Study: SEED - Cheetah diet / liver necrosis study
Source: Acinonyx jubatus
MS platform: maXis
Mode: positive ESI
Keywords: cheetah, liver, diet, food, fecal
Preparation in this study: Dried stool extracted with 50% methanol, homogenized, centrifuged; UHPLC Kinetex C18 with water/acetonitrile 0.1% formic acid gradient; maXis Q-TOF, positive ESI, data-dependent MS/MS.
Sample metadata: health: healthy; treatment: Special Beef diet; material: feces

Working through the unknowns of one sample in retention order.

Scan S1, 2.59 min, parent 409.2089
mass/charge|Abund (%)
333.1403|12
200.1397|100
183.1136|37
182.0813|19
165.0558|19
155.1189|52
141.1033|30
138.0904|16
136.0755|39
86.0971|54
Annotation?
[M+H]+ of C19H28N4O6; a weak lead is Asn-Leu-Tyr, CC(C)CC(NC(=O)C(N)CC(N)=O)C(=O)NC(Cc1ccc(O)cc1)C(=O)O or something close to it. Class: Polypeptides. Estimated probability 0.52.
Candidates for C19H28N4O6 [M+H]+, with the chance of each: Asn-Leu-Tyr, CC(C)CC(NC(=O)C(N)CC(N)=O)C(=O)NC(Cc1ccc(O)cc1)C(=O)O (0.42); Asn-Ile-Tyr, CCC(C)C(NC(=O)C(N)CC(N)=O)C(=O)NC(Cc1ccc(O)cc1)C(=O)O (0.10); other (0.48)
Peaks: 200.1397 C9H18N3O2+; 183.1136 C9H15N2O2+; 182.0813 C9H12NO3+; 165.0558 C9H9O3+; 155.1189 C8H15N2O+; 141.1033 C7H13N2O+; 138.0904 C6H10N4+•; 136.0755 C8H10NO+; 86.0971 C5H12N+

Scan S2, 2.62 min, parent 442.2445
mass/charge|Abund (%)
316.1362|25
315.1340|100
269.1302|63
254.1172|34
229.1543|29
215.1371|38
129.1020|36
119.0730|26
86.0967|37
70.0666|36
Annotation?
Ion formula probably C22H36NO8+. This spectrum alone may not be enough to confirm it.

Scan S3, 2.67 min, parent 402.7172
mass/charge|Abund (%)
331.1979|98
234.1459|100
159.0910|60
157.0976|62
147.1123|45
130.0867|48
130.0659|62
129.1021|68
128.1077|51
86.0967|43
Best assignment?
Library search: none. Formula: undetermined. By mass alone: 157.0976 C7H13N2O2+, 130.0867 C6H12NO2+, 129.1021 C6H13N2O+, 128.1077 C7H14NO+, 86.0967 C5H12N+. Commonly read as 86.0967 (leucine or isoleucine immonium), though other structures fit.
